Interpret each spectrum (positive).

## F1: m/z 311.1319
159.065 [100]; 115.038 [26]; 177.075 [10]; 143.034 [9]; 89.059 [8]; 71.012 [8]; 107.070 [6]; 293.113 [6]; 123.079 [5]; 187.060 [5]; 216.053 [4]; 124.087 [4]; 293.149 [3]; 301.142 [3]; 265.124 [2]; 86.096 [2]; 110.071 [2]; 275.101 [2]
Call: Tentative composition C12H23O9+. Estimated probability 0.51. Retention 141 s.
Peak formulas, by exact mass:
177.075 = C7H13O5+
159.065 = C7H11O4+
143.034 = C6H7O4+
115.038 = C5H7O3+
107.070 = C4H11O3+
89.059 = C4H9O2+
71.012 = C3H3O2+

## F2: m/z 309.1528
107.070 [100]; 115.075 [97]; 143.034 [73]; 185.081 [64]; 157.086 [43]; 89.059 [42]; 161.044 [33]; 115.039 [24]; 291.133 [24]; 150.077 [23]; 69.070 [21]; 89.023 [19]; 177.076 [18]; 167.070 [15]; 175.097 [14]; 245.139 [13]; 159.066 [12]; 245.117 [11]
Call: Likely formula C13H24O8 ([M+H]+, ion C13H25O8+). Estimated probability 0.79. Retention 305 s.
Peak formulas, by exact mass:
177.076 = C7H13O5+
167.070 = C9H11O3+
161.044 = C6H9O5+
159.066 = C7H11O4+
157.086 = C8H13O3+
143.034 = C6H7O4+
115.075 = C6H11O2+
115.039 = C5H7O3+
107.070 = C4H11O3+
89.059 = C4H9O2+
89.023 = C3H5O3+
69.070 = C5H9+

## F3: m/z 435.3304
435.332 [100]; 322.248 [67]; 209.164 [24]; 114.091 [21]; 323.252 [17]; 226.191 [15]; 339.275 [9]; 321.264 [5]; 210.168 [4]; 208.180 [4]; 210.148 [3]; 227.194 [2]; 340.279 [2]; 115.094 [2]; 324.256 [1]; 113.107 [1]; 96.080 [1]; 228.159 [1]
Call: Tentative composition C24H43N4O3+. Estimated probability 0.57. Retention 360 s.
Peak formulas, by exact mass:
435.332 = C24H43N4O3+ precursor
339.275 = C18H35N4O2+ (C6H8O lost)
322.248 = C18H32N3O2+
321.264 = C18H33N4O+
226.191 = C12H24N3O+
210.148 = C12H20NO2+
209.164 = C12H21N2O+
208.180 = C12H22N3+
114.091 = C6H12NO+

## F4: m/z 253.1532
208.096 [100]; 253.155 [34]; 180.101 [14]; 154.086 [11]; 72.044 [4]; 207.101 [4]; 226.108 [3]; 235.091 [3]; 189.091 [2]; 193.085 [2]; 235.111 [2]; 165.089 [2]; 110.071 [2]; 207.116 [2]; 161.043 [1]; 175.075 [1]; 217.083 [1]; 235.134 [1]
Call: Likely formula C13H20N2O3 ([M+H]+, ion C13H21N2O3+). Estimated probability 0.75. Retention 262 s.
Ranked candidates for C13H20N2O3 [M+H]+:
0.06 COc1ccc(OC(=O)N(C)C)c(CN(C)C)c1
0.04 COc1ccc(CN(C)C)c(OC(=O)N(C)C)c1
0.90 something else
Peak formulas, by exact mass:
253.155 = C13H21N2O3+ precursor
208.096 = C11H14NO3+ (C2H7N lost)
207.101 = C12H15O3+ (CH6N2 lost)
180.101 = C10H14NO2+ (C3H7NO lost)
154.086 = C8H12NO2+ (C5H9NO lost)
72.044 = C3H6NO+

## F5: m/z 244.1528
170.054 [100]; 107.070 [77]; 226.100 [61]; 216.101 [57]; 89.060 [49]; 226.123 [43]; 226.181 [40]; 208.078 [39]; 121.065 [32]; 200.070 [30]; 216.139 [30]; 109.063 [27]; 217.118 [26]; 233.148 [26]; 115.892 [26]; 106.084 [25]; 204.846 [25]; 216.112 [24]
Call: Ion formula C12H22NO4+; adduct and structure open. A better scan would help confirm this. Retention 366 s.

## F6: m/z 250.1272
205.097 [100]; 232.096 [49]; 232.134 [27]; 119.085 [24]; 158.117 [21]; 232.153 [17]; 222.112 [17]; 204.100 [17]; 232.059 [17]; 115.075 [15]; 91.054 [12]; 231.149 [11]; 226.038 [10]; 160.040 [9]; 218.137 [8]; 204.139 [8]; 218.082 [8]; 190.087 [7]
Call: Tentative composition C10H20NO6+. This ion alone may not settle the call. Retention 221 s.

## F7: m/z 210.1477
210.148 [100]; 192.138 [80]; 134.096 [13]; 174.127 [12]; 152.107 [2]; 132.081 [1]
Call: Likely 1-[N-(2-hydroxypropyl)anilino]propan-2-ol, CC(O)CN(CC(C)O)c1ccccc1 (C12H19NO2, [M+H]+). Likely class: Organonitrogen compounds. Estimated probability 0.71. Retention 288 s.
Ranked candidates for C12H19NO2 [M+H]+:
0.71 1-[N-(2-hydroxypropyl)anilino]propan-2-ol, CC(O)CN(CC(C)O)c1ccccc1
0.04 1-[2-(2-hydroxypropylamino)phenyl]propan-2-ol, CC(O)CNc1ccccc1CC(C)O
0.25 something else
Peak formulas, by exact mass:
210.148 = C12H20NO2+ precursor
192.138 = C12H18NO+ (H2O lost)
174.127 = C12H16N+ (2 H2O lost)
134.096 = C9H12N+ (C3H8O2 lost)

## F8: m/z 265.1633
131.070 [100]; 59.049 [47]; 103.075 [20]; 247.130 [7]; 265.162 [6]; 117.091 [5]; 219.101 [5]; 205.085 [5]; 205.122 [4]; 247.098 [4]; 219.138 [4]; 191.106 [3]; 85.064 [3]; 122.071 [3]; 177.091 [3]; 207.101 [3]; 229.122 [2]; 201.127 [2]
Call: Likely formula C12H24O6 ([M+H]+, ion C12H25O6+). Estimated probability 0.70. Retention 378 s.
Ranked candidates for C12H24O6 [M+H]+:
0.19 18-Crown-6, C1COCCOCCOCCOCCOCCO1
0.81 something else
Peak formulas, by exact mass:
265.162 = C12H25O6+ precursor
131.070 = C6H11O3+
117.091 = C6H13O2+
103.075 = C5H11O2+
59.049 = C3H7O+

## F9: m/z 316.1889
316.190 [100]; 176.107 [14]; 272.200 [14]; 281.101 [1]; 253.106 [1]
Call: Tentative composition C19H26NO3+. Estimated probability 0.81. Retention 258 s.
Peak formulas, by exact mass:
316.190 = C19H26NO3+ precursor
272.200 = C18H26NO+ (CO2 lost)
176.107 = C11H14NO+

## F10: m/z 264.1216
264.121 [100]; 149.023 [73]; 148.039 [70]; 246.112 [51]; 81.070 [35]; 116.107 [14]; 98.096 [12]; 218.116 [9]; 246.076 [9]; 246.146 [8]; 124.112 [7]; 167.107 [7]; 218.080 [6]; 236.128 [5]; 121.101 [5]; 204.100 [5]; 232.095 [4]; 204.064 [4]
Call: [M+H]+ of C14H17NO4; best candidate, uncertain: 2-[(4-hydroxycyclohexyl)carbamoyl]benzoic acid, O=C(O)c1ccccc1C(=O)NC1CCC(O)CC1. Estimated probability 0.62. Retention 231 s.
Ranked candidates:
0.62 2-[(4-hydroxycyclohexyl)carbamoyl]benzoic acid, O=C(O)c1ccccc1C(=O)NC1CCC(O)CC1 as [M+H]+
0.04 Phthalofyne, C#CC(C)(CC)OC(=O)c1ccccc1C(=O)O as [M+NH4]+
0.34 something else
Peak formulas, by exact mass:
264.121 = C14H18NO4+ precursor
246.112 = C14H16NO3+ (H2O lost)
236.128 = C13H18NO3+ (CO lost)
232.095 = C13H14NO3+ (CH4O lost)
218.116 = C13H16NO2+ (CH2O2 lost)
218.080 = C12H12NO3+ (C2H6O lost)
204.064 = C11H10NO3+ (C3H8O lost)
167.107 = C10H15O2+ (C4H3NO2 lost)
149.023 = C8H5O3+
148.039 = C8H6NO2+
124.112 = C8H14N+
121.101 = C9H13+
116.107 = C6H14NO+
98.096 = C6H12N+
81.070 = C6H9+

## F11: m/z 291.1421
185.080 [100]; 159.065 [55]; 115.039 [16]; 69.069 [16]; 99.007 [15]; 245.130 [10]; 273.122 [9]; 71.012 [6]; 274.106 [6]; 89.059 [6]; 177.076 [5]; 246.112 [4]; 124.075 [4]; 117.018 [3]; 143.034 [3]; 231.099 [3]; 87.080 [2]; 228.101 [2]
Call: Tentative composition C13H23O7+. Estimated probability 0.65. Retention 283 s.
Ranked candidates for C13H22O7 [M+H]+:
0.34 15-ethyl-1,4,7,10,13-pentaoxacyclohexadecane-14,16-dione, CCC1C(=O)OCCOCCOCCOCCOC1=O
0.66 something else
Peak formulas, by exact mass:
185.080 = C9H13O4+
177.076 = C7H13O5+
159.065 = C7H11O4+
115.039 = C5H7O3+
99.007 = C4H3O3+
89.059 = C4H9O2+
71.012 = C3H3O2+
69.069 = C5H9+

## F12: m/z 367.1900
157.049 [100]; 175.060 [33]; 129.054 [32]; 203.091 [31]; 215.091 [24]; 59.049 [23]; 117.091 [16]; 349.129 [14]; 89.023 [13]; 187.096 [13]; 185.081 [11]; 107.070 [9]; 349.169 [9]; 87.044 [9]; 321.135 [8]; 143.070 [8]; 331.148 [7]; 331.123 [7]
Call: By mass alone: 157.049 C7H9O4+, 143.070 C7H11O3+, 129.054 C6H9O3+, 117.091 C6H13O2+, 107.070 C4H11O3+, 89.023 C3H5O3+, 87.044 C4H7O2+, 59.049 C3H7O+. Retention 394 s.

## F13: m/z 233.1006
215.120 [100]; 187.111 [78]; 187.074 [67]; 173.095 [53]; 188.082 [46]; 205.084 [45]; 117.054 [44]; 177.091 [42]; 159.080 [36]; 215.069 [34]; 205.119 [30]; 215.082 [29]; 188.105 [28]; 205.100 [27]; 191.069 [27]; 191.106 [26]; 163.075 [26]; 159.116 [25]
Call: Tentative composition C10H17O6+. This ion alone may not settle the call. Retention 235 s.

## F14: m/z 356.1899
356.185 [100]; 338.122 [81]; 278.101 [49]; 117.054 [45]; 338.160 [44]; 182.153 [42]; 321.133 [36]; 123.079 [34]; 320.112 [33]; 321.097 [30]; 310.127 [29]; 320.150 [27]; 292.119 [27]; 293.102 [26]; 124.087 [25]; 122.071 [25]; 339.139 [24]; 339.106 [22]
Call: By mass alone: 122.071 C6H8N3+, 117.054 C5H9O3+. Retention 257 s.

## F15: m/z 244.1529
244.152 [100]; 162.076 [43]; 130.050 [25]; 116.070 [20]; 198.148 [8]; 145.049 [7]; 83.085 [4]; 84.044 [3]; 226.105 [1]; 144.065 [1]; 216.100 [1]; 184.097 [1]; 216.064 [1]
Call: Neutral losses: CH2O2 to 198.148. By mass alone: 162.076 C6H12NO4+, 145.049 C6H9O4+, 130.050 C5H8NO3+, 116.070 C5H10NO2+, 84.044 C4H6NO+, 83.085 C6H11+. Retention 157 s.

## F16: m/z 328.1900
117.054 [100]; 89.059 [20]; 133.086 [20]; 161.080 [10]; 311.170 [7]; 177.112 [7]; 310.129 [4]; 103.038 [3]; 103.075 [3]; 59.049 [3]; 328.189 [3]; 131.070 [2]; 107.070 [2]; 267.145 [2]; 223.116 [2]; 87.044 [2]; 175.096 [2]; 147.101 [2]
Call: Tentative composition C20H26NO3+. Estimated probability 0.59. Retention 280 s.
Peak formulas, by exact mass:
328.189 = C20H26NO3+ precursor
117.054 = C5H9O3+

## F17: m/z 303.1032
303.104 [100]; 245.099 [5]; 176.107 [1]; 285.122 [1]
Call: Tentative composition C11H20NaO8+. Estimated probability 0.51. Retention 243 s.
Peak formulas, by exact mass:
303.104 = C11H20NaO8+ precursor
245.099 = C9H18NaO6+ (C2H2O2 lost)

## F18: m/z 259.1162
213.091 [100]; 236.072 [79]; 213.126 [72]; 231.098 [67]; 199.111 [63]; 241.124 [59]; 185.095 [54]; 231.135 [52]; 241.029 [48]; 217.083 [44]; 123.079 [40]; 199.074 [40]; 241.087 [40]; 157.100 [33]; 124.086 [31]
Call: Tentative composition C12H19O6+. This ion alone may not settle the call. Retention 296 s.

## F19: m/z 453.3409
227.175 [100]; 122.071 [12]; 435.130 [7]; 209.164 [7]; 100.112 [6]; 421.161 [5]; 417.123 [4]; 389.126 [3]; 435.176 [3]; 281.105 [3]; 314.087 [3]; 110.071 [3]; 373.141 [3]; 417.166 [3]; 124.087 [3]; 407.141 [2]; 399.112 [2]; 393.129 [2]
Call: Tentative composition C24H45N4O4+. Estimated probability 0.72. Retention 181 s.
Peak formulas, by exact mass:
227.175 = C12H23N2O2+
209.164 = C12H21N2O+
122.071 = C6H8N3+
100.112 = C6H14N+

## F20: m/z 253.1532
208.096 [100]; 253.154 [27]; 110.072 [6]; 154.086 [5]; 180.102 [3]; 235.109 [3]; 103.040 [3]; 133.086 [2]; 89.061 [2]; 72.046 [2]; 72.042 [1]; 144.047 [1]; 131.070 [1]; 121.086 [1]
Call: Likely formula C13H20N2O3 ([M+H]+, ion C13H21N2O3+). Estimated probability 0.74. Retention 108 s.
Ranked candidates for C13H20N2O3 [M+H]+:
0.06 COc1ccc(OC(=O)N(C)C)c(CN(C)C)c1
0.04 COc1ccc(CN(C)C)c(OC(=O)N(C)C)c1
0.90 something else
Peak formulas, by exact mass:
253.154 = C13H21N2O3+ precursor
208.096 = C11H14NO3+ (C2H7N lost)
154.086 = C8H12NO2+ (C5H9NO lost)

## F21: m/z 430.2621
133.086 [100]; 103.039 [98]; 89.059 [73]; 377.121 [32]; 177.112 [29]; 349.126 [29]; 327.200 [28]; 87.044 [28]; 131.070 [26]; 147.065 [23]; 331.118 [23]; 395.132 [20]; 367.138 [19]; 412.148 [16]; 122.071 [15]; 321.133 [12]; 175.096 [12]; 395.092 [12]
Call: [M+NH4]+ of C18H36O10; best candidate, uncertain: CCOC(=O)COCCOCCOCCOCCOCCOCCOCCO. A better scan would help confirm this. Estimated probability 0.63. Retention 254 s.
Ranked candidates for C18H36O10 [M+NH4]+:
0.63 CCOC(=O)COCCOCCOCCOCCOCCOCCOCCO
0.05 COC(=O)CCOCCOCCOCCOCCOCCOCCOCCO
0.32 something else
Peak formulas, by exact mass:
327.200 = C14H31O8+
177.112 = C8H17O4+
175.096 = C8H15O4+
147.065 = C6H11O4+
133.086 = C6H13O3+
131.070 = C6H11O3+
103.039 = C4H7O3+
89.059 = C4H9O2+
87.044 = C4H7O2+

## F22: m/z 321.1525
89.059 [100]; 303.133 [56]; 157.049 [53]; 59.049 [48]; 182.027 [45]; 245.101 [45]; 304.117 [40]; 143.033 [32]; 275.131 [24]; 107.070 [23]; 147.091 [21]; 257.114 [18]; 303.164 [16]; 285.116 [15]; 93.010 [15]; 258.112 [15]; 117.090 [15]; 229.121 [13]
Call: Likely formula C14H24O8 ([M+H]+, ion C14H25O8+). Retention 312 s.

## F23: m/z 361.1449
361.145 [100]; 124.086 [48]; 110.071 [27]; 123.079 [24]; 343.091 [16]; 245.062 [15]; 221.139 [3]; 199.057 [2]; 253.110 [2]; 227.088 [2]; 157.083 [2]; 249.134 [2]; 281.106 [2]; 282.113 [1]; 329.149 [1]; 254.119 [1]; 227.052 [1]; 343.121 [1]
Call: Tentative composition C14H26NaO9+. Estimated probability 0.69. Retention 252 s.
Peak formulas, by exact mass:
361.145 = C14H26NaO9+ precursor
245.062 = C8H14NaO7+
227.088 = C9H16NaO5+
199.057 = C7H12NaO5+

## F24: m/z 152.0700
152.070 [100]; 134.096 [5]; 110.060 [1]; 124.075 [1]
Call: Likely formula C8H9NO2 ([M+H]+, ion C8H10NO2+). Retention 106 s.

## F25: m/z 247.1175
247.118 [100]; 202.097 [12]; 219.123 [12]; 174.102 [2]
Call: Likely formula C12H14N4O2 ([M+H]+, ion C12H15N4O2+). Estimated probability 0.76. Retention 125 s.
Peak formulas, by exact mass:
247.118 = C12H15N4O2+ precursor
219.123 = C11H15N4O+ (CO lost)
202.097 = C11H12N3O+ (CH3NO lost)
174.102 = C10H12N3+ (C2H3NO2 lost)

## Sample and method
Source given for the study: environmental samples
Instrument: LTQ Orbitrap Elite
Sample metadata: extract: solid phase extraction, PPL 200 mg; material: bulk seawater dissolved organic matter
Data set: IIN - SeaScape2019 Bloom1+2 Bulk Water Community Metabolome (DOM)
